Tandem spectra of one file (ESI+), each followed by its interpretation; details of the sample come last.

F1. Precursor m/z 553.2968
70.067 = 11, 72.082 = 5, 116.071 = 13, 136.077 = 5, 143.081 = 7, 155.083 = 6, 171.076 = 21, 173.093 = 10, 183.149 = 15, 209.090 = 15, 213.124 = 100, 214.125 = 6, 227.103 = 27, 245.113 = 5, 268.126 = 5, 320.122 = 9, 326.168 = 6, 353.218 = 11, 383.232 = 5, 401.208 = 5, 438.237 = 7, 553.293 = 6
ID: Ion formula probably C23H42N6NaO8+. The call may need more than this one scan. tR 204 s.
Assigned peaks: m/z 116.071 C5H10NO2+; m/z 171.076 C7H11N2O3+; m/z 173.093 C7H13N2O3+; m/z 183.149 C10H19N2O+; m/z 209.090 C8H14N2NaO3+; m/z 213.124 C10H17N2O3+; m/z 268.126 C7H18N5O6+; m/z 320.122 C13H19N3NaO5+; m/z 326.168 C10H24N5O7+; m/z 383.232 C21H32N2NaO3+; m/z 553.293 precursor

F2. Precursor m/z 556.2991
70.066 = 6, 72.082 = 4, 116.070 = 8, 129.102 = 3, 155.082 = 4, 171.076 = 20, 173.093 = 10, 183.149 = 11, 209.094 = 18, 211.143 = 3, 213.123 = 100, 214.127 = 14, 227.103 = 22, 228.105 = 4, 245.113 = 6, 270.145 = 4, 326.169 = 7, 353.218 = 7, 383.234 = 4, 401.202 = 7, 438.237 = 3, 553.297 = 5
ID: Ion formula probably C25H42N5O9+. tR 204 s.
Assigned peaks: m/z 70.066 C4H8N+; m/z 116.070 C5H10NO2+; m/z 155.082 C7H11N2O2+; m/z 171.076 C5H9N5O2+•; m/z 173.093 C7H13N2O3+; m/z 183.149 C10H19N2O+; m/z 213.123 C10H17N2O3+; m/z 227.103 C10H15N2O4+; m/z 353.218 C17H29N4O4+

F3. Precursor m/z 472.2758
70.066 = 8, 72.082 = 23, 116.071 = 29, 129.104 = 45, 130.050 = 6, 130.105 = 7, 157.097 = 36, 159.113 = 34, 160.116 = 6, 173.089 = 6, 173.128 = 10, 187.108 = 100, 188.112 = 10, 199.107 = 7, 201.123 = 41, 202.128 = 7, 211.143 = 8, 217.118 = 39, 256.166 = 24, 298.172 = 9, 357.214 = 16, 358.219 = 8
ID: C21H38N5O7+; most likely C21H37N5O7 as [M+H]+. No structure assigned. tR 198 s.
Structure candidates for C21H37N5O7 [M+H]+, most likely first: CC(NC(=O)C(NC(=O)C(NC(=O)C(N)CO)C(C)C)C(C)C)C(=O)N1CCCC1C(=O)O (in silico): 7%; CC(C)C(NC(=O)CN)C(=O)NC(C(=O)NC(C(=O)N1CCCC1C(=O)O)C(C)O)C(C)C (in silico): 4%; CC(C)C(N)C(=O)NCC(=O)NC(C(=O)NC(C(=O)N1CCCC1C(=O)O)C(C)O)C(C)C (in silico): 3%; not listed: 86%
Assigned peaks: m/z 70.066 C4H8N+; m/z 116.071 C5H10NO2+; m/z 130.050 C5H8NO3+; m/z 157.097 C7H13N2O2+; m/z 159.113 C7H15N2O2+; m/z 187.108 C8H15N2O3+; m/z 201.123 C9H17N2O3+; m/z 217.118 C9H17N2O4+; m/z 256.166 C12H22N3O3+; m/z 298.172 C9H24N5O6+; m/z 357.214 C16H29N4O5+

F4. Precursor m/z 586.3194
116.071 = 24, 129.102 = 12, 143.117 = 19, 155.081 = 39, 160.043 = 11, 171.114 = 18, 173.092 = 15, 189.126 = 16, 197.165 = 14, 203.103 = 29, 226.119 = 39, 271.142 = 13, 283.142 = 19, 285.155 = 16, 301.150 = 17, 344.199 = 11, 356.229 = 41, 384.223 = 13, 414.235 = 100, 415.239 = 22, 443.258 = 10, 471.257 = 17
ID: C25H44N7O9+; most likely C25H43N7O9 as [M+H]+. No structure assigned. This scan alone may not settle the call. tR 209 s.
Assigned peaks: m/z 116.071 C5H10NO2+; m/z 129.102 C6H13N2O+; m/z 143.117 C7H15N2O+; m/z 155.081 C5H9N5O+•; m/z 171.114 C8H15N2O2+; m/z 173.092 C7H13N2O3+; m/z 189.126 C11H15N3+•; m/z 197.165 C11H21N2O+; m/z 203.103 C8H15N2O4+; m/z 226.119 C10H16N3O3+; m/z 271.142 C13H21NO5+•; m/z 285.155 C11H25O8+; m/z 301.150 C11H25O9+; m/z 384.223 C16H34NO9+; m/z 414.235 C18H32N5O6+; m/z 471.257 C20H35N6O7+

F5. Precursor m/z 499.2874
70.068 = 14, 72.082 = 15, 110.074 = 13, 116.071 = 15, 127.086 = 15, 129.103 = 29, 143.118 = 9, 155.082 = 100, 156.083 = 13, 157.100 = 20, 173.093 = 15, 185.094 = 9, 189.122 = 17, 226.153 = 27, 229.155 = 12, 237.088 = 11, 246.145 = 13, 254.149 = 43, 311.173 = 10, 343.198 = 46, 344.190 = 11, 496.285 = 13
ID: Ion formula probably C22H39N6O7+. tR 203 s.
Structure candidates for C22H38N6O7 [M+H]+, most likely first: Hexapeptide-12, CC(N)C(=O)N1CCCC1C(=O)NCC(=O)NC(C(=O)NCC(=O)NC(C(=O)O)C(C)C)C(C)C: 7%; CC(NC(=O)C(N)C(C)C)C(=O)N1CCCC1C(=O)NCC(=O)NC(C(=O)NCC(=O)O)C(C)C: 3%; CC(NC(=O)C(NC(=O)C1CCCN1C(=O)CN)C(C)C)C(=O)NCC(=O)NC(C(=O)O)C(C)C (in silico): 3%; CCC(C)C(NC(=O)C(CC(N)=O)NC(=O)C1CCCN1C(=O)CNC(=O)C(N)C(C)C)C(=O)O (in silico): 3%; not listed: 84%
Assigned peaks: m/z 72.082 C4H10N+; m/z 116.071 C5H10NO2+; m/z 127.086 C6H11N2O+; m/z 129.103 C6H13N2O+; m/z 143.118 C7H15N2O+; m/z 155.082 C7H11N2O2+; m/z 173.093 C7H13N2O3+; m/z 226.153 C9H18N6O+•; m/z 229.155 C11H21N2O3+; m/z 246.145 C10H20N3O4+; m/z 254.149 C10H18N6O2+•; m/z 311.173 C14H23N4O4+; m/z 343.198 C15H27N4O5+

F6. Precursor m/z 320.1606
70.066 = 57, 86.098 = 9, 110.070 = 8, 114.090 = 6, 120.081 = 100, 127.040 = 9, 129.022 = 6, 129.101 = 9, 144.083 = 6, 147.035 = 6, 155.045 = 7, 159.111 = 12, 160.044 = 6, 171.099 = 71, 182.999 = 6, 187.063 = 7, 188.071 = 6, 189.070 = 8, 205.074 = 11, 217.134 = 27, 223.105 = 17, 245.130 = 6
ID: [M+H]+ of C16H21N3O4; a weak lead is Pro-Phe-Gly, O=C(O)CNC(=O)C(Cc1ccccc1)NC(=O)C1CCCN1 or something close to it. Class: Polypeptides. This scan alone may not settle the call. tR 201 s.
Structure candidates for C16H21N3O4 [M+H]+, most likely first: Pro-Phe-Gly, O=C(O)CNC(=O)C(Cc1ccccc1)NC(=O)C1CCCN1: 70%; not listed: 30%
Assigned peaks: m/z 70.066 C4H8N+; m/z 120.081 C8H10N+; m/z 127.040 C6H7O3+; m/z 155.045 C6H7N2O3+; m/z 188.071 C11H10NO2+; m/z 189.070 C15H9+; m/z 205.074 C11H11NO3+•; m/z 217.134 C13H17N2O+; m/z 245.130 C14H17N2O2+ (C2H5NO2 lost)

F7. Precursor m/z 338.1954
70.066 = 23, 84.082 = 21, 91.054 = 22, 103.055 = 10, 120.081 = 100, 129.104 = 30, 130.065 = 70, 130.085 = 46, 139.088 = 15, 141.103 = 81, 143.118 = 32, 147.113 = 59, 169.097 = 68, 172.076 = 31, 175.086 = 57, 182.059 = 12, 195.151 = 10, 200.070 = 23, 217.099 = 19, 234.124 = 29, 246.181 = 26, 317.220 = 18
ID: Low-mass fragments fit 147.113 C6H15N2O2+, 143.118 C7H15N2O+, 130.065 C9H8N+, 120.081 C8H10N+, 103.055 C8H7+. Often a marker: 130.065 (indole methylene), 120.081 (phenylalanine immonium); isomers are possible. Formula: undetermined. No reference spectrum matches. tR 201 s.

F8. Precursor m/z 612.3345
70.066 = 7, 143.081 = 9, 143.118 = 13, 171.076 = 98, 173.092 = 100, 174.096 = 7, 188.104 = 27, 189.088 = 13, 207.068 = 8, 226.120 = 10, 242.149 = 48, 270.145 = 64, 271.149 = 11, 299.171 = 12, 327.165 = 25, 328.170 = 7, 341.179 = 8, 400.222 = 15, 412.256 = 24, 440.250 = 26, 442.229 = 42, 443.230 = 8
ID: Ion formula probably C27H46N7O9+. This ion alone may not settle the call. tR 216 s.
Assigned peaks: m/z 70.066 C4H8N+; m/z 143.081 C6H11N2O2+; m/z 143.118 C7H15N2O+; m/z 171.076 C7H11N2O3+; m/z 173.092 C7H13N2O3+; m/z 207.068 C12H7N4+; m/z 270.145 C12H20N3O4+; m/z 299.171 C12H27O8+; m/z 327.165 C13H27O9+; m/z 341.179 C10H25N6O7+; m/z 440.250 C20H34N5O6+

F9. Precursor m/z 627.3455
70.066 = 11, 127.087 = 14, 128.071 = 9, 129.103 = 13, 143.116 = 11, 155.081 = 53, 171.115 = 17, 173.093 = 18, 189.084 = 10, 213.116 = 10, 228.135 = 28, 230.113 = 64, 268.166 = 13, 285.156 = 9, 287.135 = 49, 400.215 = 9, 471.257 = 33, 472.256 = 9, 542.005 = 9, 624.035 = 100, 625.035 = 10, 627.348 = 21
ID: Low-mass fragments fit 128.071 C6H10NO2+. Formula: undetermined. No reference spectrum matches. tR 216 s.

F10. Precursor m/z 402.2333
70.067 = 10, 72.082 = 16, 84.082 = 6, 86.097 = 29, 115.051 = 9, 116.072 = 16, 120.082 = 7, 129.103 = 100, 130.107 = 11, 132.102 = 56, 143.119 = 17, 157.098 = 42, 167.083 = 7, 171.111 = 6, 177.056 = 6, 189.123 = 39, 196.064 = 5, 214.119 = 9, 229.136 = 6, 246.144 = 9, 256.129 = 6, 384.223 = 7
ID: C17H32N5O6+; most likely C17H31N5O6 as [M+H]+. No structure assigned. tR 206 s.
Structure candidates for C17H31N5O6 [M+H]+, most likely first: CC(C)CC(NC(=O)CNC(=O)CNC(=O)C(NC(=O)CN)C(C)C)C(=O)O (in silico): 19%; not listed: 81%
Assigned peaks: m/z 84.082 C5H10N+; m/z 86.097 C5H12N+; m/z 115.051 C4H7N2O2+; m/z 116.072 C5H10NO2+; m/z 129.103 C6H13N2O+; m/z 132.102 C6H14NO2+; m/z 143.119 C7H15N2O+; m/z 157.098 C7H13N2O2+; m/z 177.056 C10H9O3+; m/z 189.123 C8H17N2O3+; m/z 214.119 C9H16N3O3+; m/z 256.129 C11H18N3O4+

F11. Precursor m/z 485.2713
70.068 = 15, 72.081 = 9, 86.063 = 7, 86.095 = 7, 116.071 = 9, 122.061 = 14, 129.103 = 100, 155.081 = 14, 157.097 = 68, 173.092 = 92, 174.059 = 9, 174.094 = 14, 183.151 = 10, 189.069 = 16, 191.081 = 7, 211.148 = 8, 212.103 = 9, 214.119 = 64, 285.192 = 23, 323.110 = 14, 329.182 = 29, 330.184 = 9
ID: C21H37N6O7+; most likely C21H36N6O7 as [M+H]+. No structure assigned. Class: Polypeptides. tR 197 s.
Structure candidates for C21H36N6O7 [M+H]+, most likely first: CC(C)C(NC(=O)CN)C(=O)NCC(=O)NC(C(=O)N1CCCC1C(=O)NCC(=O)O)C(C)C (in silico): 19%; not listed: 81%
Assigned peaks: m/z 72.081 C4H10N+; m/z 116.071 C5H10NO2+; m/z 122.061 C7H8NO+; m/z 129.103 C6H13N2O+; m/z 155.081 C5H9N5O+•; m/z 157.097 C7H13N2O2+; m/z 173.092 C7H13N2O3+; m/z 211.148 C16H19+; m/z 212.103 C9H14N3O3+; m/z 214.119 C9H16N3O3+; m/z 285.192 C13H25N4O3+; m/z 329.182 C14H25N4O5+

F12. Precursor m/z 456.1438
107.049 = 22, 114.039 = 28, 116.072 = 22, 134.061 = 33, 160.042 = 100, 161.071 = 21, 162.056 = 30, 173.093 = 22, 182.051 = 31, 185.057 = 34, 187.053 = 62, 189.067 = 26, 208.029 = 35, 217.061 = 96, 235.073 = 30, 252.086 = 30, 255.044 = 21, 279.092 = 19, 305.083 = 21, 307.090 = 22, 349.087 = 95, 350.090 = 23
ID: Ion formula probably C19H26N3O8S+. tR 209 s.
Assigned peaks: m/z 107.049 C7H7O+; m/z 116.072 C5H10NO2+; m/z 160.042 C6H10NO2S+; m/z 161.071 C9H9N2O+; m/z 162.056 C9H8NO2+; m/z 173.093 C7H13N2O3+; m/z 182.051 C8H10N2OS+•; m/z 185.057 C7H9N2O4+; m/z 187.053 C7H11N2O2S+; m/z 189.067 C10H9N2O2+; m/z 208.029 C6H10NO5S+; m/z 217.061 C11H9N2O3+; m/z 255.044 C10H11N2O4S+; m/z 305.083 C14H15N3O3S+•; m/z 307.090 C18H15N2OS+; m/z 349.087 C16H17N2O5S+

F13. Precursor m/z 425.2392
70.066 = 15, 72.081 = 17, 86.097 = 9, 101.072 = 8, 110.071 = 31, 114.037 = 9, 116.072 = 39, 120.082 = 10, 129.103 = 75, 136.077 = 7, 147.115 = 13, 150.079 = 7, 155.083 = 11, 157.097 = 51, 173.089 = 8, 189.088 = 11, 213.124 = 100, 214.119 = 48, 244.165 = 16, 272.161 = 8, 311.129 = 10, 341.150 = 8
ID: Ion formula probably C20H33N4O6+. tR 206 s.
Assigned peaks: m/z 72.081 C4H10N+; m/z 86.097 C5H12N+; m/z 101.072 C4H9N2O+; m/z 110.071 C5H8N3+; m/z 120.082 C8H10N+; m/z 129.103 C6H13N2O+; m/z 157.097 C7H13N2O2+; m/z 189.088 C7H13N2O4+; m/z 213.124 C10H17N2O3+; m/z 214.119 C9H16N3O3+; m/z 272.161 C12H22N3O4+

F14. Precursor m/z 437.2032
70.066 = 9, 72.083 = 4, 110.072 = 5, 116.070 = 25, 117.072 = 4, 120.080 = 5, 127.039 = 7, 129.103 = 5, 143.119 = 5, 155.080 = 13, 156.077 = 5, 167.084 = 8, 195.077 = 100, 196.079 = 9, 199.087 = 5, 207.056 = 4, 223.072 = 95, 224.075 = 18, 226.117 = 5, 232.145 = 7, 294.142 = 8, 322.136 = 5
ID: Ion formula probably C20H29N4O7+. tR 200 s.
Assigned peaks: m/z 110.072 C5H8N3+; m/z 116.070 C5H10NO2+; m/z 120.080 C8H10N+; m/z 127.039 C6H7O3+; m/z 129.103 C6H13N2O+; m/z 156.077 C6H10N3O2+; m/z 195.077 C9H11N2O3+; m/z 199.087 C12H11N2O+; m/z 207.056 C13H7N2O+; m/z 223.072 C10H11N2O4+; m/z 232.145 C13H18N3O+

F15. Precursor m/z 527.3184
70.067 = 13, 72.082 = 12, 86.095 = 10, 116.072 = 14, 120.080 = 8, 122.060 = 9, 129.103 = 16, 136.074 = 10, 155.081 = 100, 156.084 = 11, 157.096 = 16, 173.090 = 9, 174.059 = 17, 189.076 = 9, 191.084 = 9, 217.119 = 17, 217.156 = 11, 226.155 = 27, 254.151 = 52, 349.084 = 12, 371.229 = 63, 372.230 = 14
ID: C24H43N6O7+; most likely C24H42N6O7 as [M+H]+. No structure assigned. This scan alone may not settle the call. tR 218 s.
Structure candidates for C24H42N6O7 [M+H]+, most likely first: CC(C)C(NC(=O)CN)C(=O)NCC(=O)NC(C(=O)NC(C(=O)N1CCCC1C(=O)O)C(C)C)C(C)C (in silico): 12%; not listed: 88%
Assigned peaks: m/z 120.080 C8H10N+; m/z 122.060 C7H8NO+; m/z 129.103 C6H13N2O+; m/z 155.081 C7H11N2O2+; m/z 189.076 C8H13O5+; m/z 217.119 C9H17N2O4+; m/z 217.156 C10H21N2O3+; m/z 226.155 C11H20N3O2+; m/z 254.151 C12H20N3O3+; m/z 371.229 C17H31N4O5+

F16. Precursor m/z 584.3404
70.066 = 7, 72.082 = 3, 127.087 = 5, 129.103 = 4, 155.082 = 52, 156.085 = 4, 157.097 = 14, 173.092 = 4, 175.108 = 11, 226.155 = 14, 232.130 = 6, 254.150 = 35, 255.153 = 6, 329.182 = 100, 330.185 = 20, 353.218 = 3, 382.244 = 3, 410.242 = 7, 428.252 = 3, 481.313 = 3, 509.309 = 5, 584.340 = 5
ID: C26H46N7O8+; most likely C26H45N7O8 as [M+H]+. No structure assigned. Class: Polypeptides. tR 215 s.
Structure candidates for C26H45N7O8 [M+H]+, most likely first: CC(C)C(NC(=O)CNC(=O)C1CCCN1C(=O)C(NC(=O)C(NC(=O)CN)C(C)C)C(C)C)C(=O)NCC(=O)O (in silico): 15%; not listed: 85%
Assigned peaks: m/z 70.066 C4H8N+; m/z 127.087 C6H11N2O+; m/z 155.082 C7H11N2O2+; m/z 173.092 C7H13N2O3+; m/z 175.108 C7H15N2O3+; m/z 226.155 C11H20N3O2+; m/z 232.130 C9H18N3O4+; m/z 254.150 C12H20N3O3+; m/z 329.182 C14H25N4O5+; m/z 509.309 C24H41N6O6+ (C2H5NO2 lost); m/z 584.340 precursor

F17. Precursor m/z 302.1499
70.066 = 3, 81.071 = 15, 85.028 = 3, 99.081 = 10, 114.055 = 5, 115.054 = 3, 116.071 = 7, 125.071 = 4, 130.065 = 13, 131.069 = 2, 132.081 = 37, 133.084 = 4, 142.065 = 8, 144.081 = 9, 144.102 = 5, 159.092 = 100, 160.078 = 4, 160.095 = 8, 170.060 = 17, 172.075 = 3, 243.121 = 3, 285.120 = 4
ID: Likely trp-pro, NC(Cc1c[nH]c2ccccc12)C(=O)N1CCCC1C(=O)O or a close isomer (C16H19N3O3, [M+H]+). Class: Carboxylic acids and derivatives. tR 212 s.
Structure candidates for C16H19N3O3 [M+H]+, most likely first: trp-pro, NC(Cc1c[nH]c2ccccc12)C(=O)N1CCCC1C(=O)O: 83%; not listed: 17%
Assigned peaks: m/z 81.071 C6H9+; m/z 99.081 C6H11O+; m/z 114.055 C5H8NO2+; m/z 116.071 C5H10NO2+; m/z 125.071 C6H9N2O+; m/z 130.065 C9H8N+; m/z 132.081 C9H10N+; m/z 142.065 C10H8N+; m/z 144.081 C10H10N+; m/z 144.102 C7H14NO2+; m/z 159.092 C10H11N2+; m/z 170.060 C11H8NO+

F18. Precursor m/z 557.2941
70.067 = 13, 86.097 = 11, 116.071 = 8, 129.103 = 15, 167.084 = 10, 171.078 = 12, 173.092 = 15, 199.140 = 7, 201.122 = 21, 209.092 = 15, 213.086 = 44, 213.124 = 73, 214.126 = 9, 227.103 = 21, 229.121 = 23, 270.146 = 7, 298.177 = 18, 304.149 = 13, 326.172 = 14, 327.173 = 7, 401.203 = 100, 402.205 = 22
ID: Ion formula probably C24H41N6O9+. This scan alone may not settle the call. tR 207 s.
Assigned peaks: m/z 86.097 C5H12N+; m/z 116.071 C5H10NO2+; m/z 129.103 C6H13N2O+; m/z 171.078 C7H11N2O3+; m/z 173.092 C7H13N2O3+; m/z 209.092 C10H13N2O3+; m/z 213.086 C7H11N5O3+•; m/z 213.124 C10H17N2O3+; m/z 227.103 C10H15N2O4+; m/z 229.121 C11H13N6+; m/z 270.146 C12H20N3O4+; m/z 298.177 C14H24N3O4+; m/z 304.149 C10H20N6O5+•; m/z 326.172 C15H24N3O5+; m/z 401.203 C17H29N4O7+

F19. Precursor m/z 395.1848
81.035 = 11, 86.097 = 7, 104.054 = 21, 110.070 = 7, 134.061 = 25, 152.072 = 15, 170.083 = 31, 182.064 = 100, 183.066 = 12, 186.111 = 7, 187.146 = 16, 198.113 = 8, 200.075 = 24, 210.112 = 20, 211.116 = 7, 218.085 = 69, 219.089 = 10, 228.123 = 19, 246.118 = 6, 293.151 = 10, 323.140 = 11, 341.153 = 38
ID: Neutral losses: 3 H2O to 341.153. Tentative formulas, best first: C16H31N2O7S+ 0.21. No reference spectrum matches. tR 201 s.

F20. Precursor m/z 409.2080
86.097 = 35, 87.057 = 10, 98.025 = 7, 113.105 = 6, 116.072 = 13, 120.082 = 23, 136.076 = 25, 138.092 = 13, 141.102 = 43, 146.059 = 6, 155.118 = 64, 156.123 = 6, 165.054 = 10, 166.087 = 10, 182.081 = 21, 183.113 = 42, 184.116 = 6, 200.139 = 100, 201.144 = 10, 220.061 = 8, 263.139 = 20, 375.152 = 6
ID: [M+H]+ of C19H28N4O6; a weak lead is Asn-Leu-Tyr, CC(C)CC(NC(=O)C(N)CC(N)=O)C(=O)NC(Cc1ccc(O)cc1)C(=O)O or something close to it. Class: Polypeptides. tR 201 s.
Structure candidates for C19H28N4O6 [M+H]+, most likely first: Asn-Leu-Tyr, CC(C)CC(NC(=O)C(N)CC(N)=O)C(=O)NC(Cc1ccc(O)cc1)C(=O)O: 42%; Asn-Ile-Tyr, CCC(C)C(NC(=O)C(N)CC(N)=O)C(=O)NC(Cc1ccc(O)cc1)C(=O)O: 10%; not listed: 48%
Assigned peaks: m/z 86.097 C5H12N+; m/z 98.025 C4H4NO2+; m/z 120.082 C8H10N+; m/z 136.076 C8H10NO+; m/z 138.092 C8H12NO+; m/z 141.102 C7H13N2O+; m/z 155.118 C8H15N2O+; m/z 165.054 C9H9O3+; m/z 166.087 C9H12NO2+; m/z 183.113 C9H15N2O2+; m/z 200.139 C9H18N3O2+; m/z 220.061 C11H10NO4+; m/z 263.139 C14H19N2O3+

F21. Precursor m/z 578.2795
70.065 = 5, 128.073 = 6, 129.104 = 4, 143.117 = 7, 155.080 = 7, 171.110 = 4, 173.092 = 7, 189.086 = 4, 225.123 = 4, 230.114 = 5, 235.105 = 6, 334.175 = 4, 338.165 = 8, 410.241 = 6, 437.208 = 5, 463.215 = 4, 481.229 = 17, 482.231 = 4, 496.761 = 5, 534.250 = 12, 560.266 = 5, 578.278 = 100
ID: C25H41N5NaO9+; most likely C25H41N5O9 as [M+Na]+. No structure assigned. Class: Polypeptides. This scan alone may not settle the call. tR 205 s.
Assigned peaks: m/z 70.065 C4H8N+; m/z 143.117 C7H15N2O+; m/z 155.080 C5H12N2NaO2+; m/z 171.110 C6H16N2NaO2+; m/z 173.092 C7H13N2O3+; m/z 225.123 C9H15N5O2+•; m/z 230.114 C9H16N3O4+; m/z 334.175 C15H25N3NaO4+; m/z 338.165 C9H25N5NaO7+; m/z 481.229 C20H34N4NaO8+ (C5H7NO lost); m/z 578.278 precursor

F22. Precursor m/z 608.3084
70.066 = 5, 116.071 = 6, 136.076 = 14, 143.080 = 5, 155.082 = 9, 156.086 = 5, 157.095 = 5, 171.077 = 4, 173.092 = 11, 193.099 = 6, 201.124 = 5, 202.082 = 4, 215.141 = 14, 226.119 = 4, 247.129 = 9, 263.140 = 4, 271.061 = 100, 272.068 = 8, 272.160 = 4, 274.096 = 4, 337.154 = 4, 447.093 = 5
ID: Low-mass fragments fit 173.092 C7H13N2O3+, 155.082 C7H11N2O2+, 136.076 C8H10NO+, 116.071 C5H10NO2+. Formula: undetermined. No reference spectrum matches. tR 206 s.

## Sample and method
Species: Acinonyx jubatus
MS platform: maXis
Preparation in this study: Dried feces extracted with methanol-water (1:1); sulfadimethoxine internal standard; C18 reverse-phase UHPLC with Bruker maXis Impact HD, positive ESI, data-dependent MS/MS.
Material: feces
Method: C18 positive ESI maXis
Treatment: original diet (Special Beef)
Health: healthy
Title: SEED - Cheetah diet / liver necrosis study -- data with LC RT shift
